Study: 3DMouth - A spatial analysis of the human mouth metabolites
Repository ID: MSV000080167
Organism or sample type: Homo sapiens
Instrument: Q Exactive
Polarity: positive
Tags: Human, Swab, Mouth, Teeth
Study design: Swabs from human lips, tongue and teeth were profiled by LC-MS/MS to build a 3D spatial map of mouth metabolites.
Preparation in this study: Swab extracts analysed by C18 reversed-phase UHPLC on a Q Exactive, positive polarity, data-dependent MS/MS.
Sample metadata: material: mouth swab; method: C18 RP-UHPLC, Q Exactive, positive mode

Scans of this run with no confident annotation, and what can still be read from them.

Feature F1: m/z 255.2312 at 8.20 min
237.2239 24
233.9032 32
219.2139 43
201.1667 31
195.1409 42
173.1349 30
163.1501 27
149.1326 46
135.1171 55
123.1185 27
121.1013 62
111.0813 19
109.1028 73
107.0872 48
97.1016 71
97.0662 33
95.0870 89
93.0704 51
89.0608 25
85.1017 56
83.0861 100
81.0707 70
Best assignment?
The ion is C16H31O2+. A better scan would help confirm this.

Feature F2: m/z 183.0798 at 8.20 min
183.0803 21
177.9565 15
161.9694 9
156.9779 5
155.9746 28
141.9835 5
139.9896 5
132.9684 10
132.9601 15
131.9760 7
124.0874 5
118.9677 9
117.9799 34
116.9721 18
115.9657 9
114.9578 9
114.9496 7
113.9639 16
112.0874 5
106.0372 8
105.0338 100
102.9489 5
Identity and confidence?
[M+H]+ of C13H10O, probably Benzophenone, O=C(c1ccccc1)c1ccccc1. Much of the strong signal is not assigned to this ion.

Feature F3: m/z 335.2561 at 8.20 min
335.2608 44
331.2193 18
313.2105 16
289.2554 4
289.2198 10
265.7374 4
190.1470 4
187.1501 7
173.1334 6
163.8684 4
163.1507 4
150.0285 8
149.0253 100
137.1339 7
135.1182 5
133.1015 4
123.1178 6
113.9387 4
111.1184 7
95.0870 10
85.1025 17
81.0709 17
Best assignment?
By mass alone: 137.1339 C10H17+, 123.1178 C9H15+, 81.0709 C6H9+.

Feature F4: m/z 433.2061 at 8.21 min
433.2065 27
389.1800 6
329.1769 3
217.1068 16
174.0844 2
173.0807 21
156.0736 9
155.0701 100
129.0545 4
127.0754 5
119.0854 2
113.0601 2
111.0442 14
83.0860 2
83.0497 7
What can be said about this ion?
Tentatively 1,4,7,14,17,20-hexaoxacyclohexacosane-8,13,21,26-tetrone, O=C1CCCCC(=O)OCCOCCOC(=O)CCCCC(=O)OCCOCCO1 (C20H32O10, [M+H]+). Class: Carboxylic acids and derivatives. Estimated probability 0.67.
Ranked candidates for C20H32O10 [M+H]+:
1,4,7,14,17,20-hexaoxacyclohexacosane-8,13,21,26-tetrone, O=C1CCCCC(=O)OCCOCCOC(=O)CCCCC(=O)OCCOCCO1, p=0.67
not listed, p=0.33

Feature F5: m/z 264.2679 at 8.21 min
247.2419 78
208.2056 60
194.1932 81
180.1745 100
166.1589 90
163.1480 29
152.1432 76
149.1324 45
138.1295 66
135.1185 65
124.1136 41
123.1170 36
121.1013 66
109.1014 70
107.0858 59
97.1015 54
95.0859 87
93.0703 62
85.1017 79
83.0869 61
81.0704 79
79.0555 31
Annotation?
Neutral losses: NH3 to 247.2419, C4H8 to 208.2056. By mass alone: 166.1589 C11H20N+, 95.0859 C7H11+, 81.0704 C6H9+.

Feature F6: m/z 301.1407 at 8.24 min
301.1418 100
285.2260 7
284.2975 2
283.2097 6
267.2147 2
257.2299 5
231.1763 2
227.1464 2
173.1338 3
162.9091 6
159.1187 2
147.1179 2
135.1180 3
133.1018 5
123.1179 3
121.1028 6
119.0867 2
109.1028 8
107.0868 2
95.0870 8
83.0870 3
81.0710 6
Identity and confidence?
Best ion formula, uncertain: C16H22NaO4+. Another ion of the same compound would help confirm this.

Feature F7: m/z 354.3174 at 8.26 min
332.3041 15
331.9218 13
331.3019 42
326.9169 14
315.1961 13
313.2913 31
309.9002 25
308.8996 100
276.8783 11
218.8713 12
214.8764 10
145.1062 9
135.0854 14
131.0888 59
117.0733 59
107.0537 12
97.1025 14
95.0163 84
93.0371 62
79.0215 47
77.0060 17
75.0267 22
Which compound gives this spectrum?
Unassigned.

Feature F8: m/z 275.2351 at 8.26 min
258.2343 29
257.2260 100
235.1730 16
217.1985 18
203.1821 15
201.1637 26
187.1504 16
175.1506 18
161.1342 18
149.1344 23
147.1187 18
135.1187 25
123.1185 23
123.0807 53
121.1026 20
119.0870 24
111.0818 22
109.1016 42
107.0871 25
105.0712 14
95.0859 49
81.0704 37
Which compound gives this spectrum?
Neutral losses: H2O to 257.2260. By mass alone: 109.1016 C8H13+, 95.0859 C7H11+, 81.0704 C6H9+.

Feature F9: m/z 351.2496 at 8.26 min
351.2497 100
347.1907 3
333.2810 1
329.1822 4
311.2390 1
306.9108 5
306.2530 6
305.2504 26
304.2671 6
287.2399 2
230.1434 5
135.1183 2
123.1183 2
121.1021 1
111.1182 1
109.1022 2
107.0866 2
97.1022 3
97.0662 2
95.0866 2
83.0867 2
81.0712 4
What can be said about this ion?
By mass alone: 135.1183 C10H15+, 97.1022 C7H13+, 95.0866 C7H11+.

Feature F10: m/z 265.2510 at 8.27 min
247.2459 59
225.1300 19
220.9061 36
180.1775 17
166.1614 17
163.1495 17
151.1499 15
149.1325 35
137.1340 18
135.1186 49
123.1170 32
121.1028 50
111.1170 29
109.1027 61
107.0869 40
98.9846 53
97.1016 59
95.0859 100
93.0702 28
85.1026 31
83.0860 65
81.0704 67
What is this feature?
By mass alone: 149.1325 C11H17+, 97.1016 C7H13+, 95.0859 C7H11+.

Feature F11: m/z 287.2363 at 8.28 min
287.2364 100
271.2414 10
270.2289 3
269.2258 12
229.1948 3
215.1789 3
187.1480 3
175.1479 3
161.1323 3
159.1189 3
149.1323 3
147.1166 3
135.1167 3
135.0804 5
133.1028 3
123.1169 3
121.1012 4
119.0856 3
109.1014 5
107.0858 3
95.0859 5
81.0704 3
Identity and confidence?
Main product ions: 135.0804 C9H11O+, 109.1014 C8H13+, 95.0859 C7H11+. The ion is C20H31O+. Estimated probability 1.00.

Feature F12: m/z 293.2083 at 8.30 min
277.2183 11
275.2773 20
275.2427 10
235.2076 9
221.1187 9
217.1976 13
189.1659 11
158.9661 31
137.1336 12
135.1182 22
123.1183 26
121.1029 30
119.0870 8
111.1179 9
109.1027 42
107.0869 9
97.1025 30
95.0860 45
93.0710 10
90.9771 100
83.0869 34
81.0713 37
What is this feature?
By mass alone: 137.1336 C10H17+, 95.0860 C7H11+, 93.0710 C7H9+.

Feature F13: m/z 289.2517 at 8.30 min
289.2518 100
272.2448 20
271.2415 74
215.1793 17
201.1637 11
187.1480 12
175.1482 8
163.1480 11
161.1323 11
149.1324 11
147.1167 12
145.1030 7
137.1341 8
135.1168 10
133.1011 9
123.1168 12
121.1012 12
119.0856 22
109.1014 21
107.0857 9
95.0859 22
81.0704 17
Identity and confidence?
By mass alone: 119.0856 C9H11+, 109.1014 C8H13+, 95.0859 C7H11+.

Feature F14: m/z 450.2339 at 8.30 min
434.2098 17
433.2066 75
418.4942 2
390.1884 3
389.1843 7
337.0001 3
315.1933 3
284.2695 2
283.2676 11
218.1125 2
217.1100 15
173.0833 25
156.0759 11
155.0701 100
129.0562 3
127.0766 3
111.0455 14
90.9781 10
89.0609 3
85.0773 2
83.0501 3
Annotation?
Tentatively Lactone G (AA-DEG), O=C1CCCCC(=O)OCCOCCO1 (C10H16O5, [2M+NH4]+). Another ion of the same compound would help confirm this. Estimated probability 0.53.

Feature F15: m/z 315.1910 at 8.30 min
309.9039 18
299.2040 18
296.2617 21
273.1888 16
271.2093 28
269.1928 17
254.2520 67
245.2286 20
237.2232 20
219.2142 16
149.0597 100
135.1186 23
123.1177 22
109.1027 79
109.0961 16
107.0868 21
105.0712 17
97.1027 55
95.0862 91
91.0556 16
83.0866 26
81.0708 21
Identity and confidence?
By mass alone: 123.1177 C9H15+, 95.0862 C7H11+, 83.0866 C6H11+.

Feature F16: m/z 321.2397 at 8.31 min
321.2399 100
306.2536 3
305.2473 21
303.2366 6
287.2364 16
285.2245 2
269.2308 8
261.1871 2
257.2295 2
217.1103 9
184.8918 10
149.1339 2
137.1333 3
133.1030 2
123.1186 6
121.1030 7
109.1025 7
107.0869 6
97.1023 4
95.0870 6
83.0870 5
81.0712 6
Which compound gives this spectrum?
Best ion formula, uncertain: C18H34NaO3+. A better scan would help confirm this.

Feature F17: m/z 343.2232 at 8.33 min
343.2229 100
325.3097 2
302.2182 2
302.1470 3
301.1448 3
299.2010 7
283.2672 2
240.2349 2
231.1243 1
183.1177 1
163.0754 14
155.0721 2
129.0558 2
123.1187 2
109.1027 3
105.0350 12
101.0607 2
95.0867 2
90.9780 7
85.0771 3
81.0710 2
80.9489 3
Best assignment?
By mass alone: 101.0607 C5H9O2+, 95.0867 C7H11+, 85.0771 C4H9N2+.

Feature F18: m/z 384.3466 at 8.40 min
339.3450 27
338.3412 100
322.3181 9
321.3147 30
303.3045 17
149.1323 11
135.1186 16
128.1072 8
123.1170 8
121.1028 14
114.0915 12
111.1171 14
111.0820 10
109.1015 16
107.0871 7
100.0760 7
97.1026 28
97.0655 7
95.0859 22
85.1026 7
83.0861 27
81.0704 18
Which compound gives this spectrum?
The ion is C23H46NO3+. A better scan would help confirm this.

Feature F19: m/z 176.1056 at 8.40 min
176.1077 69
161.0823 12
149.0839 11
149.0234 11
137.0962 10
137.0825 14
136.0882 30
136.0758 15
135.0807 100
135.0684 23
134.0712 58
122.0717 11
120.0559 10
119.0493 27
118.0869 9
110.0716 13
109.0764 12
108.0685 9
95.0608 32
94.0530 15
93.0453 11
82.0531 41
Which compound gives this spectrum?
Best ion formula, uncertain: C11H14NO+. The call may need more than this one scan.

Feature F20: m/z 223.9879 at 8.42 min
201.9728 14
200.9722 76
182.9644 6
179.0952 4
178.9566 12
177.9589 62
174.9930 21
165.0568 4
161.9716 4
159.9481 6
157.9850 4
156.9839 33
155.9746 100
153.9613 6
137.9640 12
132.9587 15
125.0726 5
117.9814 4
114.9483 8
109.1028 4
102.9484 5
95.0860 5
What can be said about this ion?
Likely inorganic or metal-containing ion. Estimated probability 0.80.

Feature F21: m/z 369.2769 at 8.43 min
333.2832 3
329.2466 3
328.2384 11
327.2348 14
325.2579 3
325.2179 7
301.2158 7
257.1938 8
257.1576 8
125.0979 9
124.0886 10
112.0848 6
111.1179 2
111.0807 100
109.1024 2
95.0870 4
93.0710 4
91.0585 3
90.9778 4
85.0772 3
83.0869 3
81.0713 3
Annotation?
Formula candidates: C25H37O2+ (40% of fragment height).

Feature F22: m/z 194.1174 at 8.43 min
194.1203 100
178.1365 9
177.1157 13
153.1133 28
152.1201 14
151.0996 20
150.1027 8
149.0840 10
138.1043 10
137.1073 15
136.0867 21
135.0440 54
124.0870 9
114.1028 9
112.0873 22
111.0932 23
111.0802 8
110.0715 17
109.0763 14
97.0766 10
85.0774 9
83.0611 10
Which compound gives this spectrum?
Neutral losses: C3H9N to 135.0440. By mass alone: 153.1133 C7H13N4+, 137.1073 C8H13N2+, 136.0867 C7H10N3+.
